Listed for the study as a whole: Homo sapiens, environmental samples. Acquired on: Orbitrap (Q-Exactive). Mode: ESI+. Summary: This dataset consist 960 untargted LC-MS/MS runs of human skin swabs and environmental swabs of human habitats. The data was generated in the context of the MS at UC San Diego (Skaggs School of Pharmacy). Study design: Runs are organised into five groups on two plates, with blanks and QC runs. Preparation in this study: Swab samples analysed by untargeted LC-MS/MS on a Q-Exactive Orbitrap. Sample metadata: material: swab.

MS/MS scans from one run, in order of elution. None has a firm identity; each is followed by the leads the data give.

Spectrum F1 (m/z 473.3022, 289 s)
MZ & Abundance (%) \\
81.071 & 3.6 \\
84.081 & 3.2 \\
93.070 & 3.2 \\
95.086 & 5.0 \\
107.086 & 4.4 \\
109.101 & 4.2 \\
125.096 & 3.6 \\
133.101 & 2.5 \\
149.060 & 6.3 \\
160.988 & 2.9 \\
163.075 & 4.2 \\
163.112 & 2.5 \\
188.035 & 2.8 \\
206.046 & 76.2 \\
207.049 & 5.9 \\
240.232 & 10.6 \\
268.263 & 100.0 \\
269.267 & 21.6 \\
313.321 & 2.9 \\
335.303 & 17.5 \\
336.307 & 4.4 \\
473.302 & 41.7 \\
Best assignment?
C22H46N2NaO5S+; most likely C22H46N2O5S as [M+Na]+. No structure assigned. Confidence 0.74.
Assigned peaks: 473.302: C22H46N2NaO5S+ (precursor) | 335.303: C19H40N2NaO+ loss of C3H6O4S | 268.263: C17H34NO+ | 240.232: C15H30NO+ | 163.075: C10H11O2+ | 149.060: C9H9O2+ | 109.101: C8H13+ | 107.086: C8H11+ | 95.086: C7H11+
Chance of each structure for C22H46N2O5S [M+Na]+: CCCCCCCCCCCCCC(=O)NCCC[N+](C)(C)CC(O)CS(=O)(=O)[O-] (0.38) | other (0.62)

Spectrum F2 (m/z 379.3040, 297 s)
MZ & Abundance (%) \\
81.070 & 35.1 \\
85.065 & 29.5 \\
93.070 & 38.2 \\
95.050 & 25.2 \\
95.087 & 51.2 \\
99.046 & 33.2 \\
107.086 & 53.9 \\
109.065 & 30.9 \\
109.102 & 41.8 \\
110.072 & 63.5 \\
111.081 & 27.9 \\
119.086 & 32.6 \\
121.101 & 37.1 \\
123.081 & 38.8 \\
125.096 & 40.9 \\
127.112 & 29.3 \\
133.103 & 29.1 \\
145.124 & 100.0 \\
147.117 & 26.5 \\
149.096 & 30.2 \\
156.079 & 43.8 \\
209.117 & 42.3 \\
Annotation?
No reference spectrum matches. No confident formula. Small ions: 149.096 C10H13O+, 147.117 C11H15+, 127.112 C8H15O+, 125.096 C8H13O+, 123.081 C8H11O+, 121.101 C9H13+, 119.086 C9H11+, 111.081 C7H11O+, 110.072 C5H8N3+, 109.102 C8H13+, 109.065 C7H9O+, 107.086 C8H11+, 95.050 C6H7O+, 93.070 C7H9+, 85.065 C5H9O+, 81.070 C6H9+.

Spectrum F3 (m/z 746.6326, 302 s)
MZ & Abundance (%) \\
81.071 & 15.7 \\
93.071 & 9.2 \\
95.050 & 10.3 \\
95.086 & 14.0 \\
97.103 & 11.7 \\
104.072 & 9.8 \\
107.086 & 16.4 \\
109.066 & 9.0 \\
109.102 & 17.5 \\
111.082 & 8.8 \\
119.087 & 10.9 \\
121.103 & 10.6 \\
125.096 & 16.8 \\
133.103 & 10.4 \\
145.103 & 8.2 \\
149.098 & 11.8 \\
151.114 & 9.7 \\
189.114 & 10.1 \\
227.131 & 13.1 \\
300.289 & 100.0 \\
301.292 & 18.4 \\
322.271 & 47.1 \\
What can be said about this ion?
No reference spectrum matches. No confident formula. Small ions: 125.096 C8H13O+, 109.102 C8H13+, 107.086 C8H11+, 95.086 C7H11+.

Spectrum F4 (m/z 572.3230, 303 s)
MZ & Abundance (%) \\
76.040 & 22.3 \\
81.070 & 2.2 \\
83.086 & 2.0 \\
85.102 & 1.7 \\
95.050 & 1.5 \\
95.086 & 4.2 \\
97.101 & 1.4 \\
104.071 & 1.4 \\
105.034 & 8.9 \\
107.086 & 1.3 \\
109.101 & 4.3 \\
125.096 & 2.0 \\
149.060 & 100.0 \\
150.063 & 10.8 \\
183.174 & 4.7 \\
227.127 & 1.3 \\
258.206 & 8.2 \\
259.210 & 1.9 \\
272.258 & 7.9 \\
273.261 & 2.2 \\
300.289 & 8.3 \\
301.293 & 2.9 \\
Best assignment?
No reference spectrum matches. Formula candidates: C27H51NNaO8S+ (score 0.18, explains 93%). Small ions: 76.040 C2H6NO2+.

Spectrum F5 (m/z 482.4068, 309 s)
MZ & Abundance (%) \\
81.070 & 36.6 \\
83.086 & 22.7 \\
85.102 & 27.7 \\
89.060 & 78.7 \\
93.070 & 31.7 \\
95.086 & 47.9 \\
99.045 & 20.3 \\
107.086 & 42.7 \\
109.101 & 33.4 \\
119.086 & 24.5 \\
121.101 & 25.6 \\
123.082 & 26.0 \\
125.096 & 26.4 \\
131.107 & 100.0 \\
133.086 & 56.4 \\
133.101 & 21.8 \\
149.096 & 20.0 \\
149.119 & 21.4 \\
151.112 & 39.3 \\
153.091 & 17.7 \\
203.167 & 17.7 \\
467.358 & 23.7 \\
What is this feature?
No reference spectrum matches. No confident formula. Small ions: 151.112 C10H15O+, 149.096 C10H13O+, 133.101 C10H13+, 133.086 C6H13O3+, 131.107 C7H15O2+, 125.096 C8H13O+, 121.101 C9H13+, 119.086 C9H11+, 109.101 C8H13+, 107.086 C8H11+, 99.045 C5H7O2+, 95.086 C7H11+, 93.070 C7H9+, 89.060 C4H9O2+, 85.102 C6H13+, 83.086 C6H11+, 81.070 C6H9+.

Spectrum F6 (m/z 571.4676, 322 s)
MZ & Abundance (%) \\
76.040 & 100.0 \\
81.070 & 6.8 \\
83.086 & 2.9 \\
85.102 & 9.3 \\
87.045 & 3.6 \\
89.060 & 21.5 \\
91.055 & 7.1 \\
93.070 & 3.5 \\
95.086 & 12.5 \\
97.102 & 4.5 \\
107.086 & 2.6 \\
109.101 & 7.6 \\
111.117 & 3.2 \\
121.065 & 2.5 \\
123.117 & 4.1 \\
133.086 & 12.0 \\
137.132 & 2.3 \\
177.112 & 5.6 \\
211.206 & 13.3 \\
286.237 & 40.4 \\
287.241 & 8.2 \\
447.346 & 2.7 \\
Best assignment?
Tentative composition C32H63N2O6+. Confidence 0.59.
Assigned peaks: 286.237: C16H32NO3+ | 211.206: C14H27O+ | 123.117: C9H15+ | 109.101: C8H13+ | 97.102: C7H13+ | 95.086: C7H11+ | 91.055: C7H7+ | 85.102: C6H13+ | 81.070: C6H9+ | 76.040: C2H6NO2+

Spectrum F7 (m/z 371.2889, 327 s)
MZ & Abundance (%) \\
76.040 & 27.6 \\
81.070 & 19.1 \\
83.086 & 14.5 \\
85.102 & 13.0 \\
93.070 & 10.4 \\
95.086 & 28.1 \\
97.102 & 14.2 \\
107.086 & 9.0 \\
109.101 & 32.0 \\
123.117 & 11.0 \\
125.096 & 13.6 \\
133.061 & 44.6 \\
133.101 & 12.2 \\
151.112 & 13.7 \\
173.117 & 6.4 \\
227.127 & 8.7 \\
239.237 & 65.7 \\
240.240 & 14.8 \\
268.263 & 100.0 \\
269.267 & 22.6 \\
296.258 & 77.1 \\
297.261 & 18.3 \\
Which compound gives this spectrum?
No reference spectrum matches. No confident formula. Losses from the precursor: C2H5NO2 to 296.258. Small ions: 173.117 C9H17O3+, 151.112 C10H15O+, 133.101 C10H13+, 125.096 C8H13O+, 123.117 C9H15+, 109.101 C8H13+, 107.086 C8H11+, 97.102 C7H13+, 95.086 C7H11+, 93.070 C7H9+, 85.102 C6H13+, 83.086 C6H11+, 81.070 C6H9+, 76.040 C2H6NO2+.

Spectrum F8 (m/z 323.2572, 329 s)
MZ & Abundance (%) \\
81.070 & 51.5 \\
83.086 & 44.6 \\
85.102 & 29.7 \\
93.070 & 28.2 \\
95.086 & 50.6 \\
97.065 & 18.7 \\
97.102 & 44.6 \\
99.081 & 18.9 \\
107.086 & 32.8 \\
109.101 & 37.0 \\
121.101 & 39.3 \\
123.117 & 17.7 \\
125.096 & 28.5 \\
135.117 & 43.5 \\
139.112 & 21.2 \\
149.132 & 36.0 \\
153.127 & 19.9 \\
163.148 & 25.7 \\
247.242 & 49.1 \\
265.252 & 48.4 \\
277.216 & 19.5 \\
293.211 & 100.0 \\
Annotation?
Tentative composition C18H36NaO3+. Confidence 0.87.
Assigned peaks: 265.252: C18H33O+ loss of H3NaO2 | 247.242: C18H31+ loss of H5NaO3 | 163.148: C12H19+ loss of C6H17NaO3 | 153.127: C10H17O+ loss of C8H19NaO2 | 149.132: C11H17+ loss of C7H19NaO3 | 139.112: C9H15O+ loss of C9H21NaO2 | 135.117: C10H15+ loss of C8H21NaO3 | 125.096: C8H13O+ loss of C10H23NaO2 | 123.117: C9H15+ | 121.101: C9H13+ | 109.101: C8H13+ | 107.086: C8H11+ | 99.081: C6H11O+ | 97.102: C7H13+ | 97.065: C6H9O+ | 95.086: C7H11+ | 93.070: C7H9+ | 85.102: C6H13+ | 83.086: C6H11+ | 81.070: C6H9+
Chance of each structure for C18H36O3 [M+Na]+: 10(S)-Hydroxyoctadecanoic acid, CCCCCCCCC(O)CCCCCCCCC(=O)O (0.06) | 18-hydroxyoctadecanoic acid, O=C(O)CCCCCCCCCCCCCCCCCO (0.05) | 8-hydroxyoctadecanoic acid, CCCCCCCCCCC(O)CCCCCCC(=O)O (0.04) | 9-hydroxy-octadecanoate, CCCCCCCCCC(O)CCCCCCCC(=O)O (0.04) | other (0.81)

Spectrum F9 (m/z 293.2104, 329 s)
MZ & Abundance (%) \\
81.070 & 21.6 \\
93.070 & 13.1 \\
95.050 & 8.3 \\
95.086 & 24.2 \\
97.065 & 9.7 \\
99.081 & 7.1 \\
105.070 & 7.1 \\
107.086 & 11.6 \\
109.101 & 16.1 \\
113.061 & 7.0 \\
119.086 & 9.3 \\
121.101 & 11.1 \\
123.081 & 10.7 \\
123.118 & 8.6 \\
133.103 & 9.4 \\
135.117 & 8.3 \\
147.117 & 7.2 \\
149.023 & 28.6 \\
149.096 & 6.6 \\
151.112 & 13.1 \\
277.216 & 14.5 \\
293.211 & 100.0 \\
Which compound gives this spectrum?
Ion formula C18H29O3+; adduct and structure open. Confidence 1.00.
Assigned peaks: 293.211: C18H29O3+ (precursor) | 151.112: C10H15O+ loss of C8H14O2 | 149.096: C10H13O+ loss of C8H16O2 | 147.117: C11H15+ loss of C7H14O3 | 135.117: C10H15+ loss of C8H14O3 | 123.081: C8H11O+ loss of C10H18O2 | 121.101: C9H13+ loss of C9H16O3 | 119.086: C9H11+ loss of C9H18O3 | 109.101: C8H13+ loss of C10H16O3 | 107.086: C8H11+ loss of C10H18O3 | 105.070: C8H9+ loss of C10H20O3 | 99.081: C6H11O+ loss of C12H18O2 | 97.065: C6H9O+ loss of C12H20O2 | 95.086: C7H11+ loss of C11H18O3 | 95.050: C6H7O+ loss of C12H22O2 | 93.070: C7H9+ | 81.070: C6H9+

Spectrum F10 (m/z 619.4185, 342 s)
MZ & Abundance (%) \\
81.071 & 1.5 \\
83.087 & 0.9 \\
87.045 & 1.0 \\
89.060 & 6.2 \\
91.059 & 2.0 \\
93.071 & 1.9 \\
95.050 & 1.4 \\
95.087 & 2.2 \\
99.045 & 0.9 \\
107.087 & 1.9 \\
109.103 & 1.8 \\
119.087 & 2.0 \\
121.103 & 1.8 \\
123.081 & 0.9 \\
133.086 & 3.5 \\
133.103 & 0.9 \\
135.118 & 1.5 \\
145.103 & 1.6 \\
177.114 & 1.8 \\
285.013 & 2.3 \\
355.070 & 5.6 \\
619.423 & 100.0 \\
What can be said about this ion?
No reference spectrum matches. No confident formula. Small ions: 133.086 C6H13O3+, 89.060 C4H9O2+.

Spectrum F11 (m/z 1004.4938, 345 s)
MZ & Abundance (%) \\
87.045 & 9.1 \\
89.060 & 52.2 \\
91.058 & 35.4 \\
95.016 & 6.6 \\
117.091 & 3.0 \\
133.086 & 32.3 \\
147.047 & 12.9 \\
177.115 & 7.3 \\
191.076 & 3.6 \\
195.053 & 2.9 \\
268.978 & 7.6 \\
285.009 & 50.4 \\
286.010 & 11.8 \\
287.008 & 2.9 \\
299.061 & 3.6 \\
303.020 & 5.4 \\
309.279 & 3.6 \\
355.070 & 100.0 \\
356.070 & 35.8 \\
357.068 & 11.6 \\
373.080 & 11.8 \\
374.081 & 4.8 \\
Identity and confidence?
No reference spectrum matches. No confident formula. Small ions: 133.086 C6H13O3+, 89.060 C4H9O2+, 87.045 C4H7O2+.

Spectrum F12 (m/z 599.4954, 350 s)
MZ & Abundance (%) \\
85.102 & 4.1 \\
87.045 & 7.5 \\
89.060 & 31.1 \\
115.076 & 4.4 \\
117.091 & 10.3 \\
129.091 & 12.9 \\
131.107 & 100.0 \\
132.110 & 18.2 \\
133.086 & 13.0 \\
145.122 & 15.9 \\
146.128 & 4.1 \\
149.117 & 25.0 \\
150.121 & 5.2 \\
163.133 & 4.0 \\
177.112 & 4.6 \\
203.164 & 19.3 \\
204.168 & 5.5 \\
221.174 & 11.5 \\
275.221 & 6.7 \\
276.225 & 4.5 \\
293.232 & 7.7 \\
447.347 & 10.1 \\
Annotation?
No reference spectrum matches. No confident formula. Small ions: 149.117 C7H17O3+, 145.122 C8H17O2+, 133.086 C6H13O3+, 131.107 C7H15O2+, 129.091 C7H13O2+, 117.091 C6H13O2+, 89.060 C4H9O2+, 87.045 C4H7O2+.

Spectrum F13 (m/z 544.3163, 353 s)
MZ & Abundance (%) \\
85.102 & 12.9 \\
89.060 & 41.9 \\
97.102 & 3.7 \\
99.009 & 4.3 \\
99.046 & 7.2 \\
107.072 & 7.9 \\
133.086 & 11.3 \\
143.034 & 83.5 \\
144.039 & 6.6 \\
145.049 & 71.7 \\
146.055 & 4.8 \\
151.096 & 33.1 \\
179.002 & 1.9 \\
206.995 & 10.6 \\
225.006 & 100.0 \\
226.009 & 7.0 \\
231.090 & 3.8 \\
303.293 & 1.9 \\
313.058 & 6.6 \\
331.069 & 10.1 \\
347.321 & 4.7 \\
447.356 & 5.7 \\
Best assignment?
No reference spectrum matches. No confident formula. Small ions: 133.086 C6H13O3+, 89.060 C4H9O2+, 85.102 C6H13+.

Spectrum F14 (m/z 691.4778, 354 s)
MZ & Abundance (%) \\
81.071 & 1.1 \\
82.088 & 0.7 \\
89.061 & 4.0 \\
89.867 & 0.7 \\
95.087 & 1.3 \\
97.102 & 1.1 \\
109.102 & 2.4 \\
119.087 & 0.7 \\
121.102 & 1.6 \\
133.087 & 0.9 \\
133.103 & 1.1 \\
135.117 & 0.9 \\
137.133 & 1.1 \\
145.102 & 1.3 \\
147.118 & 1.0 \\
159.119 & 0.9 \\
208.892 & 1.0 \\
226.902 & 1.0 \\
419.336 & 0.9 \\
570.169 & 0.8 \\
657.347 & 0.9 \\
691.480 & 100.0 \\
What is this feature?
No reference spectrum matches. No confident formula. Small ions: 137.133 C10H17+, 135.117 C10H15+.

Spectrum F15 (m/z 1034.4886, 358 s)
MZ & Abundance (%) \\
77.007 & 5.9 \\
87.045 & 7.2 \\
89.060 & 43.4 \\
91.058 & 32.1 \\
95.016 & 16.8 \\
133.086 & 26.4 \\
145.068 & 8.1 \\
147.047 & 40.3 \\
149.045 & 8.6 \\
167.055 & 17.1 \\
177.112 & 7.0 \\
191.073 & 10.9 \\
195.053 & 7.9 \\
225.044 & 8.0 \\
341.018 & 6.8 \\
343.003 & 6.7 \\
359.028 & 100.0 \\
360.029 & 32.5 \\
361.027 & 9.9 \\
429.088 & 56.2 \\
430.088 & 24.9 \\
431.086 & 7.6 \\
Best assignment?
Likely siloxane background ion. Confidence 0.95.
